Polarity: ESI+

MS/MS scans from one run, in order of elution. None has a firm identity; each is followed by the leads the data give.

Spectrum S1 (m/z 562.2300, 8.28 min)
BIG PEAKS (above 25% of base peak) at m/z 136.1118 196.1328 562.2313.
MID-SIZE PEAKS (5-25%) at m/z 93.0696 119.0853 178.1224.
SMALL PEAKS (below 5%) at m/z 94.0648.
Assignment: Small ions: 136.1118 C9H14N+, 119.0853 C9H11+, 93.0696 C7H9+. No confident formula. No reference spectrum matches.

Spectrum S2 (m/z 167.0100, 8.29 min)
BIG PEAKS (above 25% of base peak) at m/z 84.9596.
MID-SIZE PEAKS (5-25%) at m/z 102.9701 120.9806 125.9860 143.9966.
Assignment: Probably not a sample metabolite as such: calcium adduct ion, CaC3H8N2O2Na+.

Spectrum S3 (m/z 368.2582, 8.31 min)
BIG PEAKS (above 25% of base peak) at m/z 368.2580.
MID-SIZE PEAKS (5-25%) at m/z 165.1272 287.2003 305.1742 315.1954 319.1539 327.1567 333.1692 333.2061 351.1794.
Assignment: Best ion formula, uncertain: C24H34NO2+.
Peak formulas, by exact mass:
m/z 165.1272 C11H17O+
m/z 287.2003 C19H27O2+
m/z 368.2580 C24H34NO2+ (precursor)

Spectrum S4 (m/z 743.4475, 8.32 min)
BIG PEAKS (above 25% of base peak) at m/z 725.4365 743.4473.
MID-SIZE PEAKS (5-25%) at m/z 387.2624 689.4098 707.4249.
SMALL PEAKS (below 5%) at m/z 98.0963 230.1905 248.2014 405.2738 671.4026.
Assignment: Mass differences fit H2O to 725.4365, 2 H2O to 707.4249. Ranked ion formulas (unconfirmed): C41H63N2O10+ (score 0.66, explains 89%). Top candidate: [M+H]+ of C41H62N2O10. Under C41H63N2O10+: peaks explained: 725.4365 C41H61N2O9+, 707.4249 C41H59N2O8+, 671.4026 C41H55N2O6+, 405.2738 C23H37N2O4+, 387.2624 C23H35N2O3+, 248.2014 C16H26NO+, 230.1905 C16H24N+, 98.0963 C6H12N+. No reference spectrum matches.

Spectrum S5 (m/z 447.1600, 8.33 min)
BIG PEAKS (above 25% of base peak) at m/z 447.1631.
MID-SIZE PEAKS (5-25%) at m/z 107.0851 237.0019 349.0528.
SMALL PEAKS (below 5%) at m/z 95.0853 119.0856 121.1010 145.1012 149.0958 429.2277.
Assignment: Small ions: 149.0958 C10H13O+, 145.1012 C11H13+, 121.1010 C9H13+, 119.0856 C9H11+, 107.0851 C8H11+, 95.0853 C7H11+. No confident formula. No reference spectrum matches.

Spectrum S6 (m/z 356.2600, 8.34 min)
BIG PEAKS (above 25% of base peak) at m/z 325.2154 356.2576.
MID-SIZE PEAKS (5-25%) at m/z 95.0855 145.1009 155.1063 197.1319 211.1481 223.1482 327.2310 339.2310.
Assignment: Best ion formula, uncertain: C23H34NO2+.
Peak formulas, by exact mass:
m/z 95.0855 C7H11+
m/z 145.1009 C11H13+
m/z 155.1063 C9H15O2+
m/z 197.1319 C15H17+
m/z 211.1481 C16H19+
m/z 223.1482 C17H19+
m/z 325.2154 C22H29O2+
m/z 327.2310 C22H31O2+
m/z 339.2310 C23H31O2+
m/z 356.2576 C23H34NO2+ (precursor)

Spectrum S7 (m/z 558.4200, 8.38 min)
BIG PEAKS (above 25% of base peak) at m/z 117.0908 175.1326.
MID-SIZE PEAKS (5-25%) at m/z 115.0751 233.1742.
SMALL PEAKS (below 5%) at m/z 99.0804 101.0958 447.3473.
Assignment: [M+NH4]+ of C27H56O10; best candidate, uncertain: PPG (9), CC(O)COC(C)COC(C)COC(C)COC(C)COC(C)COC(C)COC(C)COC(C)CO.
Peak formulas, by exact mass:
m/z 99.0804 C6H11O+
m/z 101.0958 C6H13O+
m/z 115.0751 C6H11O2+
m/z 117.0908 C6H13O2+
m/z 175.1326 C9H19O3+
m/z 233.1742 C12H25O4+
Chance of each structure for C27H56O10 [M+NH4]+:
67% PPG (9), CC(O)COC(C)COC(C)COC(C)COC(C)COC(C)COC(C)COC(C)COC(C)CO
33% other

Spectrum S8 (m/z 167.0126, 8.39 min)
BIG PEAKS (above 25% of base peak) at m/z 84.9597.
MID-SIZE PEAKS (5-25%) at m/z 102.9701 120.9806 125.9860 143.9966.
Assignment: Likely inorganic or metal-containing ion.

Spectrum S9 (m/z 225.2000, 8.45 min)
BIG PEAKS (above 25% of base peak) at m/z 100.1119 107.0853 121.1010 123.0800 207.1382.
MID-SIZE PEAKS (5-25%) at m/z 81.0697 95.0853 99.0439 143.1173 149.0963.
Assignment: No confident formula. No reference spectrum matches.

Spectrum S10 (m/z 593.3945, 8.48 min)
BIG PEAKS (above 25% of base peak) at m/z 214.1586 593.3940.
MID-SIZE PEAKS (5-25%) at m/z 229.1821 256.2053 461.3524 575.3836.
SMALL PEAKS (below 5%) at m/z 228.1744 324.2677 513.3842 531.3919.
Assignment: Mass differences fit H2O to 575.3836, C5H8O4 to 461.3524. Ranked ion formulas (unconfirmed): C36H53N2O5+ (score 0.86, explains 98%). Under C36H53N2O5+: fragment formulas: 575.3836 C36H51N2O4+, 531.3919 C35H51N2O2+, 513.3842 C35H49N2O+, 461.3524 C31H45N2O+, 324.2677 C23H34N+, 256.2053 C18H26N+, 228.1744 C16H22N+, 214.1586 C15H20N+. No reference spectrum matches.

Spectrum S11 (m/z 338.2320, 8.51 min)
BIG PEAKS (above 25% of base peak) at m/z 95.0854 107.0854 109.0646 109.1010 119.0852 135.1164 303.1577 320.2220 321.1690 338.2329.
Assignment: The ion is C19H32NO4+.
Peak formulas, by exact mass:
m/z 95.0854 C7H11+
m/z 107.0854 C8H11+
m/z 109.0646 C7H9O+
m/z 109.1010 C8H13+
m/z 119.0852 C9H11+
m/z 135.1164 C10H15+
m/z 320.2220 C19H30NO3+
m/z 338.2329 C19H32NO4+ (precursor)

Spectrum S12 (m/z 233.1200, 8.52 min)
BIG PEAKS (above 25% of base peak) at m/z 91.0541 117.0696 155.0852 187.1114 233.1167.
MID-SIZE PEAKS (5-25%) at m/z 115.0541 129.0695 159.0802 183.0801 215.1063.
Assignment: No confident formula. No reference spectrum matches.

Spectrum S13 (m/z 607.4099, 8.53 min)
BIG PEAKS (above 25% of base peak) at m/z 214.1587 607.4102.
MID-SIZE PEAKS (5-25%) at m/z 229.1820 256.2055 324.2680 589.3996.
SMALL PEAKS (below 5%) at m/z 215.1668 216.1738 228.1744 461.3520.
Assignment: Mass differences fit H2O to 589.3996, C6H10O4 to 461.3520. Ranked ion formulas (unconfirmed): C37H55N2O5+ (score 0.84, explains 97%). Top candidate: [M+H]+ of C37H54N2O5. Under C37H55N2O5+: peaks explained: 589.3996 C37H53N2O4+, 461.3520 C31H45N2O+, 324.2680 C23H34N+, 256.2055 C18H26N+, 228.1744 C16H22N+, 216.1738 C15H22N+, 214.1587 C15H20N+. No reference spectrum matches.

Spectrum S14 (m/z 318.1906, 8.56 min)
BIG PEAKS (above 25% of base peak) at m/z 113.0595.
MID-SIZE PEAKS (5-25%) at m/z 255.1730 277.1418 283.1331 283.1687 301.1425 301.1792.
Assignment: C15H28NO6+; most likely C15H24O6 as [M+NH4]+. No structure assigned. A better scan would help confirm this.
Peak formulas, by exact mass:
m/z 113.0595 C6H9O2+

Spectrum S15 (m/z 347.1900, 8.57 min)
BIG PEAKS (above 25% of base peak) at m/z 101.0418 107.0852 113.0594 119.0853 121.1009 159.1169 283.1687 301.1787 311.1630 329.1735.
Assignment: Probably not a sample metabolite as such: calcium adduct ion, CaC16H34NO2Cl+.
